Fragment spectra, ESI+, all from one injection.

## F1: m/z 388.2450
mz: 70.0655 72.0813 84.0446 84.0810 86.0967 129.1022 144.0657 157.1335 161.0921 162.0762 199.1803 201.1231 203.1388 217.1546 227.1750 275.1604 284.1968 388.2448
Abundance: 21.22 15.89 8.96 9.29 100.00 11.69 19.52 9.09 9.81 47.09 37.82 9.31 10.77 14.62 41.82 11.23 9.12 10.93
label: [C4H8N+] [C4H10N+] [C4H6NO+] [C5H10N+] [C5H12N+] [C6H13N2O+] [C6H10NO3+] [C8H17N2O+] [C6H13N2O3+] [C6H12NO4+] [C11H23N2O+ loss of C7H11NO5] [C9H17N2O3+ loss of C9H17NO3] [C9H19N2O3+ loss of C9H15NO3] [C10H21N2O3+ loss of C8H13NO3] [C12H23N2O2+ loss of C6H11NO4] [C12H23N2O5+ loss of C6H11NO] [C14H26N3O3+ loss of C4H8O3] -
Assignment: Ion formula probably C18H34N3O6+. (p = 0.57). RT = 274 s

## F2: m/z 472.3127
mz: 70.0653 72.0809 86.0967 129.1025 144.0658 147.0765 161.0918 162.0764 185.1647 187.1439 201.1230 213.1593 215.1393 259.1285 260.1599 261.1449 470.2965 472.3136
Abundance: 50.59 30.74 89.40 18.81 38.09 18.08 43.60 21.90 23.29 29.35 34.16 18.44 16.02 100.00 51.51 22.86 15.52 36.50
label: [C4H8N+] [C4H10N+] [C5H12N+] [C6H13N2O+] [C6H10NO3+] [C5H11N2O3+] [C6H13N2O3+] - [C10H21N2O+] [C9H19N2O2+] [C9H17N2O3+] [C11H21N2O2+] [C10H19N2O3+] [C11H19N2O5+] [C11H22N3O4+] [C11H21N2O5+] - [precursor]
Assignment: Ion formula probably C22H42N5O6+. (p = 0.68). RT = 274 s

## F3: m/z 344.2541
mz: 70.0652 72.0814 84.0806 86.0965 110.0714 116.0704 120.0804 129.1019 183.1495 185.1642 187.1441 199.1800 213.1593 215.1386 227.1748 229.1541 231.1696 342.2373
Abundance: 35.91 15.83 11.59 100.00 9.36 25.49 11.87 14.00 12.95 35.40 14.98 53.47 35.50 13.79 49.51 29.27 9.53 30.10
label: [C4H8N+] [C4H10N+] [C5H10N+] [C5H12N+] [C5H8N3+] [C5H10NO2+] [C8H10N+] [C6H13N2O+] [C10H19N2O+ loss of C7H15NO3] [C10H21N2O+ loss of C7H13NO3] [C9H19N2O2+ loss of C8H15NO2] [C11H23N2O+ loss of C6H11NO3] [C11H21N2O2+ loss of C6H13NO2] [C10H19N2O3+ loss of C7H15NO] [C12H23N2O2+ loss of C5H11NO2] [C11H21N2O3+ loss of C6H13NO] [C11H23N2O3+ loss of C6H11NO] -
Assignment: [M+H]+ of C17H33N3O4; a weak lead is Leu-Ile-Val, CCC(C)C(NC(=O)C(N)CC(C)C)C(=O)NC(C(=O)O)C(C)C or something close to it. (p = 0.51). RT = 283 s

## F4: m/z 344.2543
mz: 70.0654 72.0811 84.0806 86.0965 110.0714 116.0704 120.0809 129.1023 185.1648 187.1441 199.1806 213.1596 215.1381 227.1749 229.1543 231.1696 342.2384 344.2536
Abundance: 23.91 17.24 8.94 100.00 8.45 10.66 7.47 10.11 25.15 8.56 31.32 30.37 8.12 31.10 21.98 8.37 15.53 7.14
label: [C4H8N+] [C4H10N+] [C5H10N+] [C5H12N+] [C5H8N3+] [C5H10NO2+] [C8H10N+] [C6H13N2O+] [C10H21N2O+ loss of C7H13NO3] [C9H19N2O2+ loss of C8H15NO2] [C11H23N2O+ loss of C6H11NO3] [C11H21N2O2+ loss of C6H13NO2] [C10H19N2O3+ loss of C7H15NO] [C12H23N2O2+ loss of C5H11NO2] [C11H21N2O3+ loss of C6H13NO] [C11H23N2O3+ loss of C6H11NO] - [precursor]
Assignment: [M+H]+ of C17H33N3O4; a weak lead is Leu-Ile-Val, CCC(C)C(NC(=O)C(N)CC(C)C)C(=O)NC(C(=O)O)C(C)C or something close to it. (p = 0.51). RT = 286 s

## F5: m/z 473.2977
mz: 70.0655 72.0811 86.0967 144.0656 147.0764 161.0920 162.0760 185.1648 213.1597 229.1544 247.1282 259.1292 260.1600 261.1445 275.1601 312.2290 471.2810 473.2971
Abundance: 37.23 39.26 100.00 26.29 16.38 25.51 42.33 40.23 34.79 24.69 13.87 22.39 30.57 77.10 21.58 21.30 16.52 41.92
label: [C4H8N+] [C4H10N+] [C5H12N+] [C6H10NO3+] [C5H11N2O3+] [C6H13N2O3+] [C6H12NO4+] [C10H21N2O+] [C11H21N2O2+] [C11H21N2O3+] [C10H19N2O5+] [C11H19N2O5+] [C11H22N3O4+] [C11H21N2O5+] [C12H23N2O5+ loss of C10H18N2O2] - - [precursor]
Assignment: Ion formula probably C22H41N4O7+. (p = 0.56). RT = 291 s

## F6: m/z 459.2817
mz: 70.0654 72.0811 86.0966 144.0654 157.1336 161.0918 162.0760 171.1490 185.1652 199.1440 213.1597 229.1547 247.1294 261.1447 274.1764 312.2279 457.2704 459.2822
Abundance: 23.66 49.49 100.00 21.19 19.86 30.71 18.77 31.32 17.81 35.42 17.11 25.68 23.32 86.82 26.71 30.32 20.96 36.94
label: [C4H8N+] [C4H10N+] [C5H12N+] [C6H10NO3+] [C8H17N2O+] [C6H13N2O3+] [C6H12NO4+] [C9H19N2O+] [C10H21N2O+] [C10H19N2O2+] [C11H21N2O2+] [C11H21N2O3+] [C10H19N2O5+] [C11H21N2O5+ loss of C10H18N2O2] [C12H24N3O4+ loss of C9H15NO3] [C16H30N3O3+ loss of C5H9NO4] - [precursor]
Assignment: Ion formula probably C21H39N4O7+. (p = 0.67). RT = 292 s

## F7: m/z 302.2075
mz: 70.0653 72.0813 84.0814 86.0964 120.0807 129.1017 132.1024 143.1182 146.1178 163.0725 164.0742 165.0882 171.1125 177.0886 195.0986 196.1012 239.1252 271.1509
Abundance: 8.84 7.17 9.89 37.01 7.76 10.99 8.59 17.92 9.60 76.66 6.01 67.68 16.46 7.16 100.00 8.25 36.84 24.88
label: [C4H8N+] [C4H10N+] [C5H10N+] [C5H12N+] [C8H10N+ loss of C6H18N2O4] [C6H13N2O+ loss of C8H15NO3] [C6H14NO2+ loss of C8H14N2O2] [C7H15N2O+ loss of C7H13NO3] [C7H16NO2+ loss of C7H12N2O2] [C8H9N3O+•] - [C8H11N3O+•] [C8H15N2O2+ loss of C6H13NO2] - - - - -
Assignment: Ion C14H28N3O4+, likely [M+H]+ of C14H27N3O4; structure open. A better scan would help confirm this. (p = 0.79). RT = 294 s

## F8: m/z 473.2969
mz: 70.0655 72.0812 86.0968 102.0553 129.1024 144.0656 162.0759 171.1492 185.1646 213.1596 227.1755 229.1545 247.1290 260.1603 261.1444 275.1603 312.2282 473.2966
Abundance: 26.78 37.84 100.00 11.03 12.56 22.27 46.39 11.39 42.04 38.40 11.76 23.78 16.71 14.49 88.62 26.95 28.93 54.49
label: [C4H8N+] [C4H10N+] [C5H12N+] [C4H8NO2+] [C6H13N2O+] [C6H10NO3+] [C6H12NO4+] [C9H19N2O+] [C10H21N2O+] [C11H21N2O2+] [C12H23N2O2+] [C11H21N2O3+] [C10H19N2O5+] [C11H22N3O4+] [C11H21N2O5+] [C12H23N2O5+ loss of C10H18N2O2] [C16H30N3O3+ loss of C6H11NO4] [precursor]
Assignment: Ion formula probably C22H41N4O7+. (p = 0.56). RT = 294 s

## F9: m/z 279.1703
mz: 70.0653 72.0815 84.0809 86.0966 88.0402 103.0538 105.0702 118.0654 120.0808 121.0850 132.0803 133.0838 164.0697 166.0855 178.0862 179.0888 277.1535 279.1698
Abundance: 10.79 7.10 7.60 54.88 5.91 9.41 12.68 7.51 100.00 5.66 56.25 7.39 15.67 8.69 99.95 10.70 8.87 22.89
label: [C4H8N+] [C4H10N+] [C5H10N+ loss of C10H13NO3] [C5H12N+ loss of C10H11NO3] [C3H6NO2+ loss of C12H17NO] [C8H7+ loss of C7H16N2O3] [C8H9+ loss of C7H14N2O3] [C8H8N+ loss of C7H15NO3] [C8H10N+ loss of C7H13NO3] - [C9H10N+ loss of C6H13NO3] - [C9H10NO2+ loss of C6H13NO] [C9H12NO2+ loss of C6H11NO] [C10H12NO2+ loss of C5H11NO] - - [precursor]
Assignment: Ion C15H23N2O3+, likely [M+H]+ of C15H22N2O3; structure open. Likely class: Carboxylic acids and derivatives. (p = 0.79). RT = 299 s.
Ranked candidates for C15H22N2O3 [M+H]+: H-Leu-Phe-OH, CC(C)CC(N)C(=O)NC(Cc1ccccc1)C(=O)O, p=30%; H-Ile-Phe, CCC(C)C(N)C(=O)NC(Cc1ccccc1)C(=O)O, p=5%; H-Phe-Leu-OH, CC(C)CC(NC(=O)C(N)Cc1ccccc1)C(=O)O, p=3%; CCCCNCC(=O)NC(Cc1ccccc1)C(=O)O (in silico), p=3%; something else, p=59%

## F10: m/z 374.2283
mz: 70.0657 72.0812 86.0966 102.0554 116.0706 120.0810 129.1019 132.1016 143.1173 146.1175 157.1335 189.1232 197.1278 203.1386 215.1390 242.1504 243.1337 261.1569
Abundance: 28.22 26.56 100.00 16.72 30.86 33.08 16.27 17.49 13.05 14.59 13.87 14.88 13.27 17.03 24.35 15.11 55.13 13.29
label: [C4H8N+] [C4H10N+] [C5H12N+] [C4H8NO2+] [C5H10NO2+] [C8H10N+] [C6H13N2O+] [C6H14NO2+] [C7H15N2O+] [C7H16NO2+] [C8H17N2O+] [C8H17N2O3+ loss of C9H15NO3] [C10H17N2O2+ loss of C7H15NO4] [C9H19N2O3+ loss of C8H13NO3] [C10H19N2O3+ loss of C7H13NO3] [C11H20N3O3+ loss of C6H12O3] [C11H19N2O4+ loss of C6H13NO2] -
Assignment: Ion formula probably C17H32N3O6+. (p = 0.63). RT = 300 s.
Ranked candidates for C17H31N3O6 [M+H]+: Leu-Glu-Ile, CCC(C)C(NC(=O)C(CCC(=O)O)NC(=O)C(N)CC(C)C)C(=O)O, p=14%; Ile-Glu-Ile, CCC(C)C(N)C(=O)NC(CCC(=O)O)C(=O)NC(C(=O)O)C(C)CC, p=8%; Glu-Leu-Ile, CCC(C)C(NC(=O)C(CC(C)C)NC(=O)C(N)CCC(=O)O)C(=O)O, p=6%; Leu-Glu-Leu, CC(C)CC(N)C(=O)NC(CCC(=O)O)C(=O)NC(CC(C)C)C(=O)O, p=6%; something else, p=66%

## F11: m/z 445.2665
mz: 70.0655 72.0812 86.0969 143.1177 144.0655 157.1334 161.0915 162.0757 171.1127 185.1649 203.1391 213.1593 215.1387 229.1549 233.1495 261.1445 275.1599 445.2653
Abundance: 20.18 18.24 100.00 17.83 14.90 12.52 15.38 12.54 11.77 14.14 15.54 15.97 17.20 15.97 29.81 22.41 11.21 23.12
label: [C4H8N+] [C4H10N+] [C5H12N+] [C7H15N2O+] [C6H10NO3+] [C8H17N2O+] [C6H13N2O3+] [C6H12NO4+] [C8H15N2O2+] [C10H21N2O+] [C9H19N2O3+] [C11H21N2O2+] [C10H19N2O3+] [C11H21N2O3+] [C10H21N2O4+] [C11H21N2O5+ loss of C9H16N2O2] [C12H23N2O5+ loss of C8H14N2O2] [precursor]
Assignment: Ion C20H37N4O7+, likely [M+H]+ of C20H36N4O7; structure open. A better scan would help confirm this. (p = 0.86). RT = 301 s

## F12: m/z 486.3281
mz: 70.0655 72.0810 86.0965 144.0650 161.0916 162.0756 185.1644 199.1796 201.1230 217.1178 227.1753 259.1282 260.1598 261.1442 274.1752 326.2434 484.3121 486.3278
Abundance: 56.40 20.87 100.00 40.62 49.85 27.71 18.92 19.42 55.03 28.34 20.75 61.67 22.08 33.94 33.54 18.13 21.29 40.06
label: [C4H8N+] [C4H10N+] [C5H12N+] [C6H10NO3+] [C6H13N2O3+] [C6H12NO4+] [C10H21N2O+] [C11H23N2O+] [C9H17N2O3+] [C9H17N2O4+] [C12H23N2O2+] [C11H19N2O5+] [C11H22N3O4+] [C11H21N2O5+] [C12H24N3O4+] [C17H32N3O3+ loss of C6H12N2O3] - [precursor]
Assignment: Ion formula probably C23H44N5O6+. The call may need more than this one scan. (p = 0.69). RT = 303 s

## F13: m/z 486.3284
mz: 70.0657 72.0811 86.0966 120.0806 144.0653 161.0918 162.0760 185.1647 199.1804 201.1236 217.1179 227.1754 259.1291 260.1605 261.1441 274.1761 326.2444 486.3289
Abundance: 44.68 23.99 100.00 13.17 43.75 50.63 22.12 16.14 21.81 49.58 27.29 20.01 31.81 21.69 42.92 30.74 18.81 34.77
label: [C4H8N+] [C4H10N+] [C5H12N+] [C8H10N+] [C6H10NO3+] [C6H13N2O3+] - [C10H21N2O+] [C11H23N2O+] [C9H17N2O3+] [C9H17N2O4+] [C12H23N2O2+] [C11H19N2O5+] [C11H22N3O4+] [C11H21N2O5+] [C12H24N3O4+] - [precursor]
Assignment: Ion formula probably C23H44N5O6+. The call may need more than this one scan. (p = 0.63). RT = 305 s

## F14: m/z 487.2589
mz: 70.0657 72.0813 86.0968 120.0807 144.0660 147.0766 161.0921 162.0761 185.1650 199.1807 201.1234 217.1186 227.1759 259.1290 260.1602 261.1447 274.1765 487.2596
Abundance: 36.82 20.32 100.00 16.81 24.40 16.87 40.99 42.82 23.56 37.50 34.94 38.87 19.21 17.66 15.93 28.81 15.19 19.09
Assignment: By mass alone: 144.0660 C6H10NO3+, 120.0807 C8H10N+, 86.0968 C5H12N+, 72.0813 C4H10N+, 70.0657 C4H8N+. Possible markers: 120.0807 (phenylalanine immonium), 86.0968 (leucine or isoleucine immonium), 70.0657 (proline immonium). No confident formula. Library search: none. RT = 308 s

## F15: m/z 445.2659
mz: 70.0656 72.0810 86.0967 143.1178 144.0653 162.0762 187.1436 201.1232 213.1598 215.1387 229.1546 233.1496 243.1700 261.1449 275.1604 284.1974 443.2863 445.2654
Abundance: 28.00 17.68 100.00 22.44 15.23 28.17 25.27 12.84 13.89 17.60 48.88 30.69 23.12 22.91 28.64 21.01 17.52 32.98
label: [C4H8N+] [C4H10N+] [C5H12N+] [C7H15N2O+] [C6H10NO3+] [C6H12NO4+] [C9H19N2O2+] [C9H17N2O3+] [C11H21N2O2+] [C10H19N2O3+] [C11H21N2O3+] [C10H21N2O4+] [C12H23N2O3+] [C11H21N2O5+ loss of C9H16N2O2] [C12H23N2O5+ loss of C8H14N2O2] [C14H26N3O3+ loss of C6H11NO4] - [precursor]
Assignment: Ion C20H37N4O7+, likely [M+H]+ of C20H36N4O7; structure open. (p = 0.89). RT = 308 s

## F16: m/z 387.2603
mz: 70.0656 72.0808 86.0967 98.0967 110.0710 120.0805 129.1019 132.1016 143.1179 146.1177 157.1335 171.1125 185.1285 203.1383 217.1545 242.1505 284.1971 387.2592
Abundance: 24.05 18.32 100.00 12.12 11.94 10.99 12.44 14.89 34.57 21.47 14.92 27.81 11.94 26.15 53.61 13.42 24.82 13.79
label: [C4H8N+] [C4H10N+] [C5H12N+] [C6H12N+] [C5H8N3+] [C8H10N+] [C6H13N2O+] [C6H14NO2+] [C7H15N2O+] [C7H16NO2+] [C8H17N2O+] [C8H15N2O2+] [C9H17N2O2+] [C9H19N2O3+ loss of C9H16N2O2] [C10H21N2O3+ loss of C8H14N2O2] - [C14H26N3O3+ loss of C4H9NO2] [precursor]
Assignment: Ion C18H35N4O5+, likely [M+H]+ of C18H34N4O5; structure open. (p = 0.78). RT = 309 s

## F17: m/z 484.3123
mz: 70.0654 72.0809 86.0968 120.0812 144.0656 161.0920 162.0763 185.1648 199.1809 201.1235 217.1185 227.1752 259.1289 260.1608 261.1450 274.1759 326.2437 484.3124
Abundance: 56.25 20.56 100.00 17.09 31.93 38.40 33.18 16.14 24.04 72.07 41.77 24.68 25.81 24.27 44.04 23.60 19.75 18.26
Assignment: By mass alone: 144.0656 C6H10NO3+, 120.0812 C8H10N+, 86.0968 C5H12N+, 72.0809 C4H10N+, 70.0654 C4H8N+. Possible markers: 120.0812 (phenylalanine immonium), 86.0968 (leucine or isoleucine immonium), 70.0654 (proline immonium). No confident formula. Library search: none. RT = 309 s

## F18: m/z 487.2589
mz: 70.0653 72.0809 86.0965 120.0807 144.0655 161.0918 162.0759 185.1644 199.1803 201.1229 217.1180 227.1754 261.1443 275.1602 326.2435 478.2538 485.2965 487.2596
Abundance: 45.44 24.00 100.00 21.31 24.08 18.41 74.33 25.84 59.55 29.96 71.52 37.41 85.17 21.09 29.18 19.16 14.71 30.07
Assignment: By mass alone: 144.0655 C6H10NO3+, 120.0807 C8H10N+, 86.0965 C5H12N+, 72.0809 C4H10N+, 70.0653 C4H8N+. Possible markers: 120.0807 (phenylalanine immonium), 86.0965 (leucine or isoleucine immonium), 70.0653 (proline immonium). No confident formula. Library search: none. RT = 311 s

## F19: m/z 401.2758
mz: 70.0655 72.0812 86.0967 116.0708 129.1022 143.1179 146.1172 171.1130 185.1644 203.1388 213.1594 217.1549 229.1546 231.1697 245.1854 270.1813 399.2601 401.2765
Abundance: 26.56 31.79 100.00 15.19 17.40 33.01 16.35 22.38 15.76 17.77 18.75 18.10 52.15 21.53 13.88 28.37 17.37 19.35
label: [C4H8N+] [C4H10N+] [C5H12N+] [C5H10NO2+] [C6H13N2O+] [C7H15N2O+] [C7H16NO2+] [C8H15N2O2+] [C10H21N2O+] [C9H19N2O3+ loss of C10H18N2O2] [C11H21N2O2+ loss of C8H16N2O3] [C10H21N2O3+ loss of C9H16N2O2] [C11H21N2O3+ loss of C8H16N2O2] [C11H23N2O3+ loss of C8H14N2O2] [C12H25N2O3+ loss of C7H12N2O2] [C13H24N3O3+ loss of C6H13NO2] - [precursor]
Assignment: Ion C19H37N4O5+, likely [M+H]+ of C19H36N4O5; structure open. (p = 0.90). RT = 314 s

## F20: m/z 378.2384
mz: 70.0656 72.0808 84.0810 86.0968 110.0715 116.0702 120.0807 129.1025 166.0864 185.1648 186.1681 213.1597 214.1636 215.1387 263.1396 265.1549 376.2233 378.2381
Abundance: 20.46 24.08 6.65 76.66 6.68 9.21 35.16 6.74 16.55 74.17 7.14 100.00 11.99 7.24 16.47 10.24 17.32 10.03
label: [C4H8N+] [C4H10N+] [C5H10N+] [C5H12N+] [C5H8N3+] [C5H10NO2+] [C8H10N+] [C6H13N2O+] [C9H12NO2+] [C10H21N2O+ loss of C10H11NO3] - [C11H21N2O2+ loss of C9H11NO2] - [C10H19N2O3+ loss of C10H13NO] [C14H19N2O3+ loss of C6H13NO] [C14H21N2O3+ loss of C6H11NO] - [precursor]
Assignment: [M+H]+ of C20H31N3O4; a weak lead is Leu-Val-Phe, CC(C)CC(N)C(=O)NC(C(=O)NC(Cc1ccccc1)C(=O)O)C(C)C or something close to it. Likely class: Polypeptides. (p = 0.52). RT = 317 s.
Ranked candidates for C20H31N3O4 [M+H]+: Leu-Val-Phe, CC(C)CC(N)C(=O)NC(C(=O)NC(Cc1ccccc1)C(=O)O)C(C)C, p=18%; Ile-Val-Phe, CCC(C)C(N)C(=O)NC(C(=O)NC(Cc1ccccc1)C(=O)O)C(C)C, p=9%; Val-Ile-Phe, CCC(C)C(NC(=O)C(N)C(C)C)C(=O)NC(Cc1ccccc1)C(=O)O, p=3%; something else, p=70%

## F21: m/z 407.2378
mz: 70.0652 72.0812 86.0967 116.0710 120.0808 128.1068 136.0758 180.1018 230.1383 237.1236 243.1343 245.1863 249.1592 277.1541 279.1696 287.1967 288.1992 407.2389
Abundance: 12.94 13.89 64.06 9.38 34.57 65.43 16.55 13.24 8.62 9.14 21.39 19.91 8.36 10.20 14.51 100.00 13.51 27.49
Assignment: Mass differences fit C6H10O5 to 245.1863. Formula candidates: C18H35N2O8+, score 0.65. Top candidate: [M+H]+ of C18H34N2O8. Under C18H35N2O8+: assigned ions: 287.1967 C14H27N2O4+, 279.1696 C15H23N2O3+, 277.1541 C15H21N2O3+, 245.1863 C12H25N2O3+, 243.1343 C11H19N2O4+, 230.1383 C11H20NO4+, 180.1018 C10H14NO2+, 136.0758 C8H10NO+, 128.1068 C7H14NO+, 120.0808 C8H10N+, 116.0710 C5H10NO2+, 86.0967 C5H12N+, 72.0812 C4H10N+, 70.0652 C4H8N+. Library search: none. RT = 324 s

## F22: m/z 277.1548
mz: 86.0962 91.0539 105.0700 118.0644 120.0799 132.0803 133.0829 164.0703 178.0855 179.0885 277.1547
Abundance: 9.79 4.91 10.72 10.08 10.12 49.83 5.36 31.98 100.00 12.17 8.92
label: [C5H12N+ loss of C10H9NO3] [C7H7+ loss of C8H14N2O3] [C8H9+ loss of C7H12N2O3] [C8H8N+ loss of C7H13NO3] [C8H10N+ loss of C7H11NO3] [C9H10N+ loss of C6H11NO3] - [C9H10NO2+ loss of C6H11NO] [C10H12NO2+ loss of C5H9NO] - [precursor]
Assignment: Ion C15H21N2O3+, likely [M+H]+ of C15H20N2O3; structure open. (p = 0.73). RT = 325 s

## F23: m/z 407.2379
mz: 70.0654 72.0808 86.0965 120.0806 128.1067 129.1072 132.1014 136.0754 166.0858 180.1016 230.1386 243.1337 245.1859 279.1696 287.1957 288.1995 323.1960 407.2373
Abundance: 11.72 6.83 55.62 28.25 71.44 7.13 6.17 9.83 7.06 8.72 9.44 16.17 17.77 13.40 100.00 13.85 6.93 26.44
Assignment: Mass differences fit C6H10O5 to 245.1859. Formula candidates: C18H35N2O8+, score 0.67. Top candidate: [M+H]+ of C18H34N2O8. Under C18H35N2O8+: fragment formulas: 323.1960 C17H27N2O4+, 287.1957 C14H27N2O4+, 279.1696 C15H23N2O3+, 245.1859 C12H25N2O3+, 243.1337 C11H19N2O4+, 230.1386 C11H20NO4+, 180.1016 C10H14NO2+, 166.0858 C9H12NO2+, 136.0754 C8H10NO+, 132.1014 C6H14NO2+, 128.1067 C7H14NO+, 120.0806 C8H10N+, 86.0965 C5H12N+, 72.0808 C4H10N+, 70.0654 C4H8N+. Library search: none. RT = 326 s

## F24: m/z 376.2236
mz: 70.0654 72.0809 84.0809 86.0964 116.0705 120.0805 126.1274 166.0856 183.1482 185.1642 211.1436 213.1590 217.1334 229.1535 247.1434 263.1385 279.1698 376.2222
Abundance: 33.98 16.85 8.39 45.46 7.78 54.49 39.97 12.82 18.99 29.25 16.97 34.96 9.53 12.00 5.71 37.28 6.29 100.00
label: [C4H8N+] [C4H10N+] [C5H10N+] [C5H12N+] [C5H10NO2+] [C8H10N+] [C8H16N+] [C9H12NO2+] [C10H19N2O+ loss of C10H11NO3] [C10H21N2O+ loss of C10H9NO3] [C11H19N2O2+ loss of C9H11NO2] [C11H21N2O2+ loss of C9H9NO2] [C13H17N2O+ loss of C7H13NO3] [C11H21N2O3+ loss of C9H9NO] [C14H19N2O2+ loss of C6H11NO2] [C14H19N2O3+ loss of C6H11NO] [C15H23N2O3+ loss of C5H7NO] [precursor]
Assignment: Ion C20H30N3O4+, likely [M+H]+ of C20H29N3O4; structure open. A better scan would help confirm this. (p = 0.89). RT = 328 s

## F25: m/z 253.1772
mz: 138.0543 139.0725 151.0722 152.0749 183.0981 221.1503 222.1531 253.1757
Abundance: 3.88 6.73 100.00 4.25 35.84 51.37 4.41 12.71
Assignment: Mass differences fit CH4O to 221.1503. No confident formula. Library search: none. RT = 329 s

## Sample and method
Organism or sample type: Melophlus (sponge)
Study design: Marine sponges of many genera from several tropical locations were profiled by LC-MS/MS to study bromotyrosine alkaloids and their link to the microbiome. The design is observational, comparing sponge genera, with technical replicate injections per specimen.
Setting: Guam
Method: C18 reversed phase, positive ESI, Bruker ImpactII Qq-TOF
Material: frozen sponge tissue
Extract: dichloromethane-methanol (1:1)
Title: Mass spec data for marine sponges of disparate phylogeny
Keywords: Marine sponge, Natural products
